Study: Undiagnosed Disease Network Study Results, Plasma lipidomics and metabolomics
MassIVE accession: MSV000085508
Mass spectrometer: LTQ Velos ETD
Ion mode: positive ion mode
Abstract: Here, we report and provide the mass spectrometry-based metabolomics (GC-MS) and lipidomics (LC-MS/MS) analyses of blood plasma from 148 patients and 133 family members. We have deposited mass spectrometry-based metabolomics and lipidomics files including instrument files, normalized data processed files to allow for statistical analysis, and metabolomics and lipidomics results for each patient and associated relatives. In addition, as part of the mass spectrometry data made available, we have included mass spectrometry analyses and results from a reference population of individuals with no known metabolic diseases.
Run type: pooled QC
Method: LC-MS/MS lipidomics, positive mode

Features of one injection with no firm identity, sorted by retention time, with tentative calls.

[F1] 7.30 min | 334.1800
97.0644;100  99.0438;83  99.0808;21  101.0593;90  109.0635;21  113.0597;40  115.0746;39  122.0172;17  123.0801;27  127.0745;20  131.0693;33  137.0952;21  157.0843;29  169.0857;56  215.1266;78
By mass alone: 123.0801 C8H11O+, 113.0597 C6H9O2+, 101.0593 C5H9O2+, 99.0808 C6H11O+, 99.0438 C5H7O2+, 97.0644 C6H9O+. Tentative formulas, best first: C22H24NO2+ (score 0.19, explains 62%).

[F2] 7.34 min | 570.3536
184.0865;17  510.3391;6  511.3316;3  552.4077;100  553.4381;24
Composition C30H53NO7P+; not identified further. A better scan would help confirm this. Some main peaks are unassigned, so the spectrum may be mixed.

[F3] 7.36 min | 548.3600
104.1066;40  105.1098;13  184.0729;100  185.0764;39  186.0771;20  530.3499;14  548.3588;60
Tentatively the lipid LPC 20:3 (C28H52NO7P, [M+H]+). The selected precursor is its M+2 isotope peak. (p = 0.61)

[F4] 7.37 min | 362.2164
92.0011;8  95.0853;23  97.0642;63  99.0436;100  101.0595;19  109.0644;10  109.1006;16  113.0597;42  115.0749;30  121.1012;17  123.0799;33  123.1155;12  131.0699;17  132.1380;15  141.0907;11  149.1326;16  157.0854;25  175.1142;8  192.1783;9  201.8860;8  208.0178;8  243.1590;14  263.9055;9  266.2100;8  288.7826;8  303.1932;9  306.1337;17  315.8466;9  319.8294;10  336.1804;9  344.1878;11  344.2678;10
Ion C17H32NO7+, likely [M+NH4]+ of C17H28O7; structure open. (p = 0.77).
Peak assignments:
  m/z 266.2100 C16H28NO2+ loss of CH4O5
  m/z 243.1590 C13H23O4+
  m/z 157.0854 C8H13O3+
  m/z 149.1326 C11H17+
  m/z 141.0907 C8H13O2+
  m/z 131.0699 C6H11O3+
  m/z 123.0799 C8H11O+
  m/z 121.1012 C9H13+
  m/z 115.0749 C6H11O2+
  m/z 113.0597 C6H9O2+
  m/z 109.1006 C8H13+
  m/z 109.0644 C7H9O+
  m/z 101.0595 C5H9O2+
  m/z 99.0436 C5H7O2+
  m/z 97.0642 C6H9O+
  m/z 95.0853 C7H11+

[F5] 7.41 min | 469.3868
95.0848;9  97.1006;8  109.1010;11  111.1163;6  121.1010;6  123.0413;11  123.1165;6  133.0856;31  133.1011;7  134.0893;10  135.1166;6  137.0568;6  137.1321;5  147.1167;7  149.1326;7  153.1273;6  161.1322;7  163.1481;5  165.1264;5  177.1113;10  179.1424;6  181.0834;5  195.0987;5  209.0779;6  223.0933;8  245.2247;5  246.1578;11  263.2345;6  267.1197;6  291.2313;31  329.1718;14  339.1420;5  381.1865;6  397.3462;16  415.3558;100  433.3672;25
Ion formula probably C28H53O5+. (p = 0.66).
Peak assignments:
  m/z 433.3672 C28H49O3+ loss of 2 H2O
  m/z 415.3558 C28H47O2+ loss of 3 H2O
  m/z 397.3462 C28H45O+ loss of H8O4
  m/z 245.2247 C18H29+
  m/z 179.1424 C12H19O+
  m/z 165.1264 C11H17O+
  m/z 163.1481 C12H19+
  m/z 161.1322 C12H17+
  m/z 153.1273 C10H17O+
  m/z 149.1326 C11H17+
  m/z 147.1167 C11H15+
  m/z 137.1321 C10H17+
  m/z 135.1166 C10H15+
  m/z 133.1011 C10H13+
  m/z 123.1165 C9H15+
  m/z 121.1010 C9H13+
  m/z 111.1163 C8H15+
  m/z 109.1010 C8H13+
  m/z 97.1006 C7H13+
  m/z 95.0848 C7H11+

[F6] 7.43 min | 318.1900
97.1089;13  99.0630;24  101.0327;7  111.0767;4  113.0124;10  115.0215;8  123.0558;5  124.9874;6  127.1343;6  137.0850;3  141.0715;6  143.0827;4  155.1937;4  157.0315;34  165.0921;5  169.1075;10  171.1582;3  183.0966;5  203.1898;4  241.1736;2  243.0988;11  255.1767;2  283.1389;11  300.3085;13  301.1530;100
Composition C15H28NO6+; not identified further. A better scan would help confirm this.

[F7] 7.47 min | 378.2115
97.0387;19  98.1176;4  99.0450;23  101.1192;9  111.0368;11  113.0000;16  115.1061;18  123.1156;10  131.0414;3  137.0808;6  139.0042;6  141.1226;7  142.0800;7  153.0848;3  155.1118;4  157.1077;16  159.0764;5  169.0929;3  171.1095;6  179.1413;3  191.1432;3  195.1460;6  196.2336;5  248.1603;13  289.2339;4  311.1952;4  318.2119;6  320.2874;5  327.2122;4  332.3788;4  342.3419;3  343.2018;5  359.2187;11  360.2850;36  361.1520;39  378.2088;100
By mass alone: 159.0764 C6H11N2O3+, 157.1077 C6H13N4O+, 97.0387 C4H5N2O+.

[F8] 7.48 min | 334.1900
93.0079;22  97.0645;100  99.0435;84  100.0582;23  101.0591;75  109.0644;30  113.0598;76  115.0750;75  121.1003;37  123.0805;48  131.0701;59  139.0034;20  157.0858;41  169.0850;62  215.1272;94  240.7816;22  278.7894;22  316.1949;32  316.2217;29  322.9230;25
By mass alone: 157.0858 C8H13O3+, 131.0701 C6H11O3+, 123.0805 C8H11O+, 121.1003 C9H13+, 115.0750 C6H11O2+, 113.0598 C6H9O2+, 109.0644 C7H9O+, 99.0435 C5H7O2+, 97.0645 C6H9O+.

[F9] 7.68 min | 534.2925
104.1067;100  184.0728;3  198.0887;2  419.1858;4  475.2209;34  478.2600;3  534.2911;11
Tentatively the lipid LPC 16:0 (C24H50NO7P, [M+K]+). (p = 0.51).
Peak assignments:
  m/z 534.2911 precursor
  m/z 475.2209 C21H41KO7P+ loss of C3H9N
  m/z 104.1067 C5H14NO+

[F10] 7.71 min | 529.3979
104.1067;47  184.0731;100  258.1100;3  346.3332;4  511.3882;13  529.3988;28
Precursor loses H2O to 511.3882. By mass alone: 104.1067 C5H14NO+. Often a marker: 104.1067 (choline); isomers are possible.

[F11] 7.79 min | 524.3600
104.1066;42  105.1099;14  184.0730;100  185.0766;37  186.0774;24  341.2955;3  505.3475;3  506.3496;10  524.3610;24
Composition C26H53NO7P+; not identified further. Likely class: Glycerophospholipids. The selected precursor is its M+2 isotope peak. (p = 0.97)

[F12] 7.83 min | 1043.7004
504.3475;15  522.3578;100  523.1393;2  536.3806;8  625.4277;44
Composition C52H105N2O14P2+; not identified further. This ion alone may not settle the call. Some main peaks are unassigned, so the spectrum may be mixed.

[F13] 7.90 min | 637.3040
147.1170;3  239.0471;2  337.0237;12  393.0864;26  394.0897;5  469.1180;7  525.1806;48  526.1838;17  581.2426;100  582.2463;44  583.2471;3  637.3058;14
Ion formula probably C33H51O8P2+. (p = 0.58).
Peak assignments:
  m/z 637.3058 precursor
  m/z 581.2426 C29H43O8P2+ loss of C4H8
  m/z 525.1806 C25H35O8P2+
  m/z 469.1180 C21H27O8P2+
  m/z 393.0864 C15H23O8P2+
Ranked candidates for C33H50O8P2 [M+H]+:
  CC(C)(C)c1ccc(OP2(=O)OCC3(CO2)COP(=O)(Oc2ccc(C(C)(C)C)cc2C(C)(C)C)OC3)c(C(C)(C)C)c1: 0.47
  something else: 0.53

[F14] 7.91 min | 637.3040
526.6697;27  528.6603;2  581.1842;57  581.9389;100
Ion formula probably C33H51O8P2+. This ion alone may not settle the call. Some main peaks are unassigned, so the spectrum may be mixed.

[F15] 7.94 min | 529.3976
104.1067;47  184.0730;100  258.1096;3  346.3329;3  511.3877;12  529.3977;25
Precursor loses H2O to 511.3877. Tentative formulas, best first: C32H53N2O4+ (score 0.82, explains 89%); C25H58N2O7P+ (score 0.15, explains 100%). The first would be C32H52N2O4 as [M+H]+. Assuming C32H53N2O4+: fragments: 511.3877 C32H51N2O3+, 104.1067 C5H14NO+.

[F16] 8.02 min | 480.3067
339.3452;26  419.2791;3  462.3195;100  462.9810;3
Ion formula probably C23H47NO7P+. A better scan would help confirm this. Some main peaks are unassigned, so the spectrum may be mixed.
